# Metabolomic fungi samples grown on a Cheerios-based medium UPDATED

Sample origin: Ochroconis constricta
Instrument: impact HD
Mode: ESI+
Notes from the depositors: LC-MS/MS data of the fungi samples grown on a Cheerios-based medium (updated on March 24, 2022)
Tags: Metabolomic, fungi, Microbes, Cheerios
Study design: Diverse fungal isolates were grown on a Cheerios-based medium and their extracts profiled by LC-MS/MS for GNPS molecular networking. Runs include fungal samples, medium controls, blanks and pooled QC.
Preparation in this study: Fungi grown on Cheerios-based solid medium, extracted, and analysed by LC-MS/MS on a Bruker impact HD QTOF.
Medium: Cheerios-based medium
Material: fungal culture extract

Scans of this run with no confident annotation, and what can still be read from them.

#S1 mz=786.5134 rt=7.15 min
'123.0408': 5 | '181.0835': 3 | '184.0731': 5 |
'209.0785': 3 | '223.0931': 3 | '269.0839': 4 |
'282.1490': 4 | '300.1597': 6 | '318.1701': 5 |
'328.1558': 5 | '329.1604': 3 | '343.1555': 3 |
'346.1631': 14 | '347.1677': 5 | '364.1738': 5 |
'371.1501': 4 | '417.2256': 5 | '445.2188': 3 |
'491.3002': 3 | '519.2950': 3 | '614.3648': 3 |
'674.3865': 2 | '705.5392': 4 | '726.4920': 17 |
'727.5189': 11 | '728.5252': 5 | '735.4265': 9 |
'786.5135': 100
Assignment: Precursor loses C2H4O2 to 726.4920.

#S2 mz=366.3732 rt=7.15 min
'123.0411': 5 | '179.0667': 5 | '284.2950': 100 <C18H38NO+> |
'285.2989': 23 | '366.3721': 23 <C24H48NO+ precursor>
Assignment: Tentatively N-cyclohexyloctadecanamide, CCCCCCCCCCCCCCCCCC(=O)NC1CCCCC1 or a related isomer (C24H47NO, [M+H]+). This scan alone may not settle the call.
Candidates for C24H47NO [M+H]+, with the chance of each: N-cyclohexyloctadecanamide, CCCCCCCCCCCCCCCCCC(=O)NC1CCCCC1: 0.68; none of these: 0.32

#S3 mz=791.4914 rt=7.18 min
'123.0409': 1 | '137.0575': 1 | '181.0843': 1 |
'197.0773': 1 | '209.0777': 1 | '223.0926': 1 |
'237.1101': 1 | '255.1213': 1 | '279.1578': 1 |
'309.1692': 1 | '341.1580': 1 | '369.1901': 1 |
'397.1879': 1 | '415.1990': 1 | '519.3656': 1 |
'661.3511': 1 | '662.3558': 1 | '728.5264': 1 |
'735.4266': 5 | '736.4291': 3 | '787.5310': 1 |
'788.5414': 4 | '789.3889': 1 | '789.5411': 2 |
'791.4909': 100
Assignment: Best ion formula, uncertain: C42H72NaO12+. This scan alone may not settle the call.

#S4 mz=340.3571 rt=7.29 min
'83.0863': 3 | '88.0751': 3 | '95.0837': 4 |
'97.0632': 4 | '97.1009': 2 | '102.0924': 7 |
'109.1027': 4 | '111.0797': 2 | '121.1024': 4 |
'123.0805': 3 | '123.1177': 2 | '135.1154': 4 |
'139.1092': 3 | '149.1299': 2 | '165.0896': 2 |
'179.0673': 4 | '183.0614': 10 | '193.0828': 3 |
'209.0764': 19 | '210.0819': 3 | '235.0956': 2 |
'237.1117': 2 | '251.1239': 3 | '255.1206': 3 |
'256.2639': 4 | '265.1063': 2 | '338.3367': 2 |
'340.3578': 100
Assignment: Small ions: 123.0805 C8H11O+, 97.1009 C7H13+, 88.0751 C4H10NO+.

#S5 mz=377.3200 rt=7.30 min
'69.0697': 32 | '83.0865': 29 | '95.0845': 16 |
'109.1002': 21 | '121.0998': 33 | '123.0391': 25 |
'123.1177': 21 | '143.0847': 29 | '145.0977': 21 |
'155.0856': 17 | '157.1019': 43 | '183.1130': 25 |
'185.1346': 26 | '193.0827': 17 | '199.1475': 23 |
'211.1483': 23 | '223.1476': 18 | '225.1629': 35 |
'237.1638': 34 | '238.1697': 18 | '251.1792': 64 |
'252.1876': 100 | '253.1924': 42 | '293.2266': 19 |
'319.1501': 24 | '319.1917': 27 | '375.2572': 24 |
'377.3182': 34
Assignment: Small ions: 155.0856 C12H11+, 143.0847 C11H11+, 69.0697 C5H9+.

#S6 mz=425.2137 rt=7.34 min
'123.0408': 54 | '137.0580': 32 <C6H10NaO2+> | '139.0715': 19 |
'163.0723': 17 <C8H12NaO2+> | '164.0778': 17 | '177.0867': 25 |
'179.0678': 35 <C8H12NaO3+> | '179.1041': 25 <C9H16NaO2+> | '181.0835': 33 <C8H14NaO3+> |
'183.0619': 20 <C7H12NaO4+> | '195.0993': 27 <C9H16NaO3+> | '197.0770': 18 |
'207.0961': 20 | '209.0781': 30 <C9H14NaO4+> | '223.0932': 33 <C10H16NaO4+> |
'235.1302': 34 <C12H20NaO3+> | '237.1099': 100 <C11H18NaO4+> | '251.1217': 17 |
'253.1417': 20 | '255.1212': 18 | '265.1037': 12 <C12H18NaO5+> |
'267.1224': 16 <C14H19O5+> | '293.1359': 17 <C14H22NaO5+> | '295.1506': 40 <C14H24NaO5+> |
'351.1785': 14 | '423.2047': 22 | '423.2304': 21 |
'425.2157': 38 <C20H34NaO8+ precursor>
Assignment: Ion C20H34NaO8+, likely [M+Na]+ of C20H34O8; structure open.

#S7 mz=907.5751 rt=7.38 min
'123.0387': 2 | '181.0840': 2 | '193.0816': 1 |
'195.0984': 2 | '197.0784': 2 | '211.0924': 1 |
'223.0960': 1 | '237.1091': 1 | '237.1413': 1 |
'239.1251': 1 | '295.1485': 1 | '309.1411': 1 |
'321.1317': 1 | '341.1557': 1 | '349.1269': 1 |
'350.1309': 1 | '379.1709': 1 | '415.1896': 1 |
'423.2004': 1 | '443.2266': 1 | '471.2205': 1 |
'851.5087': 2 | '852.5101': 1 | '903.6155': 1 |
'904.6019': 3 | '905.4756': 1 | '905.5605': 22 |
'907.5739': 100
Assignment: Best ion formula, uncertain: C48H84NaO14+. This scan alone may not settle the call.

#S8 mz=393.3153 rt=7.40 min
'109.1008': 6 <C8H13+> | '171.1171': 5 <C13H15+> | '197.1320': 5 <C15H17+> |
'199.1120': 4 <C14H15O+> | '209.1320': 4 <C16H17+> | '224.1548': 4 |
'241.1575': 6 <C17H21O+> | '253.1593': 17 <C18H21O+> | '254.1635': 5 |
'267.1740': 8 <C19H23O+> | '268.1823': 100 <C19H24O+•> | '269.1859': 22 |
'393.3152': 44 <C28H41O+ precursor>
Assignment: Ion C28H41O+, likely [M+H]+ of C28H40O; structure open. This scan alone may not settle the call.
Candidates for C28H40O [M+H]+, with the chance of each: ergosta-4,6,8,22-tetraen-3-one, CC(C)C(C)C=CC(C)C1CCC2C3=C(CCC21C)C1(C)CCC(=O)C=C1C=C3: 0.30; none of these: 0.70

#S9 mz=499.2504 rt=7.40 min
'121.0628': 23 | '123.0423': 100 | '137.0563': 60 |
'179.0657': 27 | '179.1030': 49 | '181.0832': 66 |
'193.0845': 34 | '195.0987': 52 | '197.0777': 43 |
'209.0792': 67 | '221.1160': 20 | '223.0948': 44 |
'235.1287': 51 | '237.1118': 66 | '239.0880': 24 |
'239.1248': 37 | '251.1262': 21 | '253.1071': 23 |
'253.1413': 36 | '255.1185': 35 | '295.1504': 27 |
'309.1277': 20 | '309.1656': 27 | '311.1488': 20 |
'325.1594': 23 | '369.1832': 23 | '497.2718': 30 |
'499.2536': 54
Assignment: No annotation.

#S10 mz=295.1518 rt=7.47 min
'121.0883': 7 | '123.0407': 22 | '123.0773': 11 <C6H12NaO+> |
'137.0563': 10 <C6H10NaO2+> | '137.0984': 6 | '163.0731': 10 <C8H12NaO2+> |
'164.1039': 5 | '165.0892': 12 <C8H14NaO2+> | '165.1104': 8 |
'177.0887': 8 <C9H14NaO2+> | '179.0682': 100 <C8H12NaO3+> | '181.0824': 9 <C8H14NaO3+> |
'191.0663': 5 | '195.1010': 19 <C11H15O3+> | '205.0804': 6 |
'207.1032': 8 | '220.1051': 7 | '221.1149': 16 <C11H18NaO3+> |
'223.0958': 7 | '233.1124': 8 | '235.0960': 10 |
'235.1329': 16 <C14H19O3+> | '237.1093': 88 <C11H18NaO4+> | '238.1157': 11 |
'277.1484': 6 | '293.1356': 26 | '293.1719': 30 |
'295.1550': 24
Assignment: Best ion formula, uncertain: C14H24NaO5+.
Candidates for C14H24O5 [M+Na]+, with the chance of each: 1,2-bis[(4S)-2,2-dimethyl-1,3-dioxolan-4-yl]but-3-en-2-ol, C=CC(O)(CC1COC(C)(C)O1)C1COC(C)(C)O1: 0.16; none of these: 0.84

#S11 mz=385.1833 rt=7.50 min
'95.0522': 7 | '121.0611': 21 | '123.0412': 73 |
'125.0198': 14 <C4H6NaO3+> | '137.0578': 32 <C6H10NaO2+> | '138.0646': 10 |
'163.0709': 10 | '164.0814': 9 | '165.0526': 15 <C7H10NaO3+> |
'179.0678': 24 <C8H12NaO3+> | '181.0827': 47 <C8H14NaO3+> | '183.0616': 42 <C7H12NaO4+> |
'195.1002': 23 | '197.0771': 25 <C8H14NaO4+> | '197.1159': 10 |
'209.0809': 11 <C11H13O4+> | '223.0958': 21 | '225.0731': 12 <C9H14NaO5+> |
'235.1286': 8 | '237.1112': 13 | '253.1068': 13 |
'255.0863': 8 | '255.1207': 100 <C11H20NaO5+> | '256.1250': 8 |
'311.1524': 13 | '383.2072': 24 | '383.2471': 8 |
'385.1845': 11 <C17H30NaO8+ precursor>
Assignment: Best ion formula, uncertain: C17H30NaO8+.

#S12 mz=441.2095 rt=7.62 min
'121.0628': 52 <C6H10NaO+> | '123.0406': 100 | '137.0552': 41 |
'179.0671': 16 <C8H12NaO3+> | '179.1041': 19 <C9H16NaO2+> | '181.0818': 50 |
'183.0619': 32 <C7H12NaO4+> | '193.0827': 40 <C9H14NaO3+> | '194.0843': 18 |
'195.1004': 19 <C11H15O3+> | '197.0799': 35 <C10H13O4+> | '197.1144': 15 <C9H18NaO3+> |
'209.0770': 63 | '221.1127': 15 | '223.0945': 32 <C10H16NaO4+> |
'237.1098': 57 <C11H18NaO4+> | '237.1464': 16 <C12H22NaO3+> | '239.0903': 24 <C12H15O5+> |
'251.1222': 25 | '253.1072': 36 <C13H17O5+> | '253.1435': 17 <C14H21O4+> |
'255.1204': 58 <C11H20NaO5+> | '267.1198': 39 <C12H20NaO5+> | '309.1684': 17 <C17H25O5+> |
'311.1506': 21 | '313.1606': 15 <C14H26NaO6+> | '439.1961': 17 |
'439.2313': 33
Assignment: Ion C20H34NaO9+, likely [M+Na]+ of C20H34O9; structure open. This scan alone may not settle the call.

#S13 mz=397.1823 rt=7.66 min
'121.0619': 28 <C6H10NaO+> | '123.0418': 36 | '137.0576': 31 <C6H10NaO2+> |
'163.0734': 19 <C8H12NaO2+> | '164.0830': 17 <C10H12O2+•> | '181.0816': 46 |
'183.0641': 18 <C9H11O4+> | '193.0831': 28 <C9H14NaO3+> | '205.0870': 14 |
'207.1011': 43 <C12H15O3+> | '208.0690': 13 | '209.0789': 100 <C9H14NaO4+> |
'210.0790': 15 | '223.0950': 26 | '225.0743': 18 |
'235.0912': 20 | '237.1113': 18 <C13H17O4+> | '249.1143': 17 |
'251.1228': 20 | '255.1201': 18 <C11H20NaO5+> | '263.1626': 23 |
'267.1184': 46 | '309.1663': 18 <C15H26NaO5+> | '323.1479': 23 <C17H23O6+> |
'337.1626': 18 <C16H26NaO6+> | '365.1517': 18 | '394.3471': 14 |
'397.1857': 32 <C18H30NaO8+ precursor>
Assignment: Ion C18H30NaO8+, likely [M+Na]+ of C18H30O8; structure open. This scan alone may not settle the call.

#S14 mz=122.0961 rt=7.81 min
'77.0382': 4 <C6H5+> | '79.0550': 15 <C6H7+> | '80.0597': 3 |
'81.0701': 3 <C6H9+> | '93.0583': 3 | '95.0504': 3 |
'105.0455': 8 | '106.0648': 26 <C7H8N+> | '107.0723': 15 <C7H9N+•> |
'108.0762': 8 | '120.0808': 6 | '122.0962': 100 <C8H12N+ precursor>
Assignment: Ion C8H12N+, likely [M+H]+ of C8H11N; structure open.
Candidates for C8H11N [M+H]+, with the chance of each: 2,4,6-Trimethylpyridine, Cc1cc(C)nc(C)c1: 0.21; 3,5-Xylidine, Cc1cc(C)cc(N)c1: 0.04; 2,3-Xylidine, Cc1cccc(N)c1C: 0.03; 2,4-Dimethylaniline, Cc1ccc(N)c(C)c1: 0.03; none of these: 0.69

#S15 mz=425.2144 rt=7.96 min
'121.0620': 26 <C6H10NaO+> | '123.0416': 100 | '124.0472': 21 |
'137.0570': 23 <C6H10NaO2+> | '177.0880': 19 <C9H14NaO2+> | '179.0675': 36 <C8H12NaO3+> |
'179.1040': 15 <C9H16NaO2+> | '181.0821': 46 | '183.0635': 15 <C7H12NaO4+> |
'191.0663': 16 | '193.0846': 28 | '195.1010': 17 <C11H15O3+> |
'197.0797': 26 <C10H13O4+> | '209.0784': 26 <C9H14NaO4+> | '221.1130': 33 |
'223.0927': 35 | '235.1312': 20 | '237.1093': 68 <C11H18NaO4+> |
'251.0879': 19 <C11H16NaO5+> | '251.1242': 16 <C12H20NaO4+> | '255.1166': 20 |
'293.1354': 21 <C14H22NaO5+> | '295.1530': 33 <C16H23O5+> | '351.1781': 17 <C17H28NaO6+> |
'365.1948': 16 <C20H29O6+> | '423.2066': 29 | '423.2354': 33 |
'425.2153': 31 <C20H34NaO8+ precursor>
Assignment: Ion C20H34NaO8+, likely [M+Na]+ of C20H34O8; structure open.

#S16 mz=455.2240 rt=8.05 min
'121.0624': 19 <C6H10NaO+> | '123.0421': 78 | '125.0232': 26 <C6H5O3+> |
'135.0788': 19 <C7H12NaO+> | '137.0549': 41 | '163.0707': 27 |
'164.0794': 22 | '165.0498': 27 | '179.0680': 20 <C8H12NaO3+> |
'179.1038': 28 <C9H16NaO2+> | '181.0832': 63 <C8H14NaO3+> | '183.0627': 44 <C7H12NaO4+> |
'193.0839': 57 <C9H14NaO3+> | '195.0982': 48 <C9H16NaO3+> | '209.0770': 100 |
'223.0955': 44 <C12H15O4+> | '237.1103': 36 <C11H18NaO4+> | '249.1080': 21 |
'251.0873': 20 | '251.1253': 46 <C12H20NaO4+> | '253.1413': 30 <C12H22NaO4+> |
'265.1416': 30 <C13H22NaO4+> | '267.1209': 45 <C12H20NaO5+> | '277.1434': 30 |
'281.1369': 25 <C15H21O5+> | '323.1494': 22 | '325.1642': 31 <C17H25O6+> |
'453.2039': 37
Assignment: Best ion formula, uncertain: C21H36NaO9+. This scan alone may not settle the call.

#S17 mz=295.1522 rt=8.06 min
'109.1031': 8 | '122.0900': 6 | '123.0420': 36 |
'153.0905': 7 <C9H13O2+> | '157.0948': 5 | '163.0715': 6 |
'164.1044': 6 | '165.0522': 6 <C7H10NaO3+> | '179.0674': 100 <C8H12NaO3+> |
'179.1039': 13 <C9H16NaO2+> | '180.0747': 12 | '181.0831': 16 <C8H14NaO3+> |
'195.0984': 20 <C9H16NaO3+> | '207.1000': 25 | '207.1379': 6 <C13H19O2+> |
'221.1138': 12 <C11H18NaO3+> | '222.1193': 7 | '223.0934': 11 <C10H16NaO4+> |
'235.0941': 11 <C11H16NaO4+> | '235.1322': 13 <C14H19O3+> | '237.1098': 90 <C11H18NaO4+> |
'238.1116': 11 | '263.1267': 6 | '277.1452': 7 |
'293.1361': 38 | '293.1692': 14 | '295.1515': 34 <C14H24NaO5+ precursor>
Assignment: Best ion formula, uncertain: C14H24NaO5+.
Candidates for C14H24O5 [M+Na]+, with the chance of each: 1,2-bis[(4S)-2,2-dimethyl-1,3-dioxolan-4-yl]but-3-en-2-ol, C=CC(O)(CC1COC(C)(C)O1)C1COC(C)(C)O1: 0.16; none of these: 0.84

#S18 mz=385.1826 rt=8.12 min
'95.0470': 14 <C4H8NaO+> | '121.0610': 25 | '123.0406': 62 |
'124.0439': 11 | '125.0180': 9 | '137.0565': 26 <C6H10NaO2+> |
'138.0667': 10 | '163.0717': 9 | '164.0785': 15 |
'165.0502': 9 | '179.0690': 15 | '179.1040': 14 <C9H16NaO2+> |
'181.0839': 34 <C8H14NaO3+> | '183.0620': 74 <C7H12NaO4+> | '193.0824': 9 <C9H14NaO3+> |
'195.1009': 18 <C11H15O3+> | '197.0800': 17 <C10H13O4+> | '209.0747': 12 |
'225.0709': 15 | '237.1093': 20 <C11H18NaO4+> | '253.1058': 22 |
'253.1409': 10 <C12H22NaO4+> | '255.1191': 100 <C11H20NaO5+> | '256.1219': 10 |
'293.1360': 8 <C14H22NaO5+> | '295.1503': 10 <C14H24NaO5+> | '383.1655': 9 |
'385.1855': 8 <C17H30NaO8+ precursor>
Assignment: Best ion formula, uncertain: C17H30NaO8+.

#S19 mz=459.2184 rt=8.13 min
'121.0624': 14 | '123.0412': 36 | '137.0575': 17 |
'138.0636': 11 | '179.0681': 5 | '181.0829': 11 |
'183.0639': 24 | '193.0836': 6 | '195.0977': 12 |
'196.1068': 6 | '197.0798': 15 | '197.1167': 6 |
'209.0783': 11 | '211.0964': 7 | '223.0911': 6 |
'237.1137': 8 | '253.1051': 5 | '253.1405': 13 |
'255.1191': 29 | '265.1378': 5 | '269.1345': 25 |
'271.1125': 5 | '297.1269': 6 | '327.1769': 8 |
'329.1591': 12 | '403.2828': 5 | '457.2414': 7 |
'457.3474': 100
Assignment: Reads as magnesium adduct ion (MgC16H38N3O8Cl+).
